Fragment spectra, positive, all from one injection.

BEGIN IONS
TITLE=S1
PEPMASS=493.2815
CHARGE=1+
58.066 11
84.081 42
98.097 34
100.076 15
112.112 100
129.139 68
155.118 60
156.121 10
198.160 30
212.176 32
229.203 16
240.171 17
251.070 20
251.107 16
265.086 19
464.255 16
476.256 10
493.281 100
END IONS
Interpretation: [M+H]+ of C28H36N4O4; a weak lead is O=C1C2c3cc(ccc3OC2c2ccc(O)cc2)C2CC(O)=NCCCN1CCCCNCCCN2 or something close to it. Likely class: 2-arylbenzofuran flavonoids. (p = 0.52). Observed at 1.7 min.
Fragment ions: 58.066: C3H8N+; 84.081: C5H10N+; 98.097: C6H12N+; 100.076: C5H10NO+; 112.112: C7H14N+; 129.139: C7H17N2+; 155.118: C8H15N2O+; 198.160: C10H20N3O+; 212.176: C11H22N3O+; 229.203: C11H25N4O+; 240.171: C12H22N3O2+; 251.070: C16H11O3+; 251.107: C17H15O2+; 265.086: C17H13O3+; 464.255: C27H34N3O4+ (loss of CH3N); 476.256: C28H34N3O4+ (loss of NH3); 493.281: C28H37N4O4+ (precursor)
Ranked candidates for C28H36N4O4 [M+H]+: O=C1C2c3cc(ccc3OC2c2ccc(O)cc2)C2CC(O)=NCCCN1CCCCNCCCN2 (0.36); O=C1CC2NCCCNCCCCN(CCCN1)C(=O)C1c3c(cccc32)OC1c1ccc(O)cc1 (0.12); O=C1CC2NCCCNCCCCN(CCCN1)C(=O)C=Cc1ccc(O)c(c1)Oc1ccc2cc1 (0.09); O=C1CC2NCCCCNCCCN(CCCN1)C(=O)C1c3cc2ccc3OC1c1ccc(O)cc1 (0.06); not listed (0.37)

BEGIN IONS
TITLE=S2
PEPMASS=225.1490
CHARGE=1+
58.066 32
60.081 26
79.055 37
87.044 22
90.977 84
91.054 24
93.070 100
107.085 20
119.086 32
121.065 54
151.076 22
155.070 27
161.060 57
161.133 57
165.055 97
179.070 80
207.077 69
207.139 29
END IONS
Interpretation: Composition C13H21O3+; not identified further. Observed at 1.7 min.

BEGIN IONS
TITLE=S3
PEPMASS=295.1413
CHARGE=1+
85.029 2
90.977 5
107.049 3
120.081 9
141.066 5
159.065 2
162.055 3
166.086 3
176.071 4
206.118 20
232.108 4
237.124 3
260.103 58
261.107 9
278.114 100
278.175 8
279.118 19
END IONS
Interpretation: Ion C13H19N4O4+, likely [M+NH4]+ of C13H15N3O4; structure open. (p = 0.80). Observed at 1.7 min.
Fragment ions: 120.081: C8H10N+; 141.066: C6H9N2O2+; 206.118: C12H16NO2+ (loss of CH3N3O2); 260.103: C13H14N3O3+ (loss of H2O + NH3); 278.114: C13H16N3O4+ (loss of NH3)

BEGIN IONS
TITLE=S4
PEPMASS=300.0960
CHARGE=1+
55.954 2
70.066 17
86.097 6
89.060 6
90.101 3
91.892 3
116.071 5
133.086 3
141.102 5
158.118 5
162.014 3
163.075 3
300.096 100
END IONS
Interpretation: Ion C13H15N3NaO4+, likely [M+Na]+ of C13H15N3O4; structure open. Another ion of the same compound would help confirm this. (p = 0.81). Observed at 1.7 min.
Fragment ions: 70.066: C4H8N+; 86.097: C5H12N+; 89.060: C4H9O2+; 116.071: C5H10NO2+; 141.102: C7H13N2O+; 163.075: C10H11O2+; 300.096: C13H15N3NaO4+ (precursor)

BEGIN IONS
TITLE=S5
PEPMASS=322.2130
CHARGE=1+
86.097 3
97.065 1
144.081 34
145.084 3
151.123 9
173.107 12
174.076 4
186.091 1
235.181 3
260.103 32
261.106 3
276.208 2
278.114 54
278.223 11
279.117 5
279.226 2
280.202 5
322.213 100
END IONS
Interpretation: Ion formula probably C17H28N3O3+. This scan alone may not settle the call. Observed at 1.7 min.

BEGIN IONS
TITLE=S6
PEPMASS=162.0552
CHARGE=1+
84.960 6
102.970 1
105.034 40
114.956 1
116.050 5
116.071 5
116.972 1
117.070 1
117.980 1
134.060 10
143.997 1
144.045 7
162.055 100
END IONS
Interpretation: Composition C9H8NO2+; not identified further. This scan alone may not settle the call. (p = 0.98). Observed at 1.8 min.
Fragment ions: 105.034: C7H5O+ (loss of C2H3NO); 116.050: C8H6N+ (loss of CH2O2); 134.060: C8H8NO+ (loss of CO); 144.045: C9H6NO+ (loss of H2O); 162.055: C9H8NO2+ (precursor)
Ranked candidates for C9H9NO3 [M+H-H2O]+: Hippuric acid, O=C(O)CNC(=O)c1ccccc1 (0.30); not listed (0.70)

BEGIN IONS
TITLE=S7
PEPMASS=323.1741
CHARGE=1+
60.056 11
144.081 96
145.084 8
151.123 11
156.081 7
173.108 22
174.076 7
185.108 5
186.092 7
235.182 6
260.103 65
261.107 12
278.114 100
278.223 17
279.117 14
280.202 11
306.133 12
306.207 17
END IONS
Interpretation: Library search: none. No confident formula. By mass alone: 173.108 C11H13N2+, 156.081 C11H10N+, 151.123 C9H15N2+, 144.081 C10H10N+. Observed at 1.8 min.

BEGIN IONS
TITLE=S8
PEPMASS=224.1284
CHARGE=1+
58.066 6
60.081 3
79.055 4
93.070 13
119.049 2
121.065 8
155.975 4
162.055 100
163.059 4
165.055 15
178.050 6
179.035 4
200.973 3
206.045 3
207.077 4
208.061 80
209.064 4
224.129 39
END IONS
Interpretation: Composition C12H18NO3+; not identified further. This scan alone may not settle the call. (p = 0.92). Observed at 1.8 min.
Fragment ions: 58.066: C3H8N+; 79.055: C6H7+; 93.070: C7H9+; 121.065: C8H9O+; 162.055: C9H8NO2+ (loss of C3H10O); 165.055: C9H9O3+ (loss of C3H9N); 224.129: C12H18NO3+ (precursor)

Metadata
Organism or sample type: Mus musculus
Instrument: Q Exactive
Study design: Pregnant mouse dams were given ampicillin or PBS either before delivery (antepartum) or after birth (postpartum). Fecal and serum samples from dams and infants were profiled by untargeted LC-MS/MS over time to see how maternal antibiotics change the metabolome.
Method: C18 positive mode DDA Q Exactive
Material: feces
Data set: Maternal Infant Mouse Antibiotics
